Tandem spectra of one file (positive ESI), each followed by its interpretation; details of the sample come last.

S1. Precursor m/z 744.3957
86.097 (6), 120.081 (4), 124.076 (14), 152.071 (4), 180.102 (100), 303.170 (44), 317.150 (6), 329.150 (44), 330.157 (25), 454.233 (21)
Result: By mass alone: 124.076 C7H10NO+, 86.097 C5H12N+. Retention time: 251 s.

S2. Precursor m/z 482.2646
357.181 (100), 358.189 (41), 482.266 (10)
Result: Tentative formulas, best first: C27H36N3O5+, score 0.50. Retention time: 256 s.

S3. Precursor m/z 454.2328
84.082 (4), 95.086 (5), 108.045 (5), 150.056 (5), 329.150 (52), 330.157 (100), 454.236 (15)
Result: By mass alone: 95.086 C7H11+. Tentative formulas, best first: C25H32N3O5+, score 0.31. Retention time: 253 s.

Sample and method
Species: Homo sapiens
Instrument: Q Exactive
Time: visit T2
Material: feces
Treatment: anti-inflammatory diet
Extract: methanol-water (1:1)
Method: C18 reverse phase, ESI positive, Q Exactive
Clinical group: rheumatoid arthritis
Study: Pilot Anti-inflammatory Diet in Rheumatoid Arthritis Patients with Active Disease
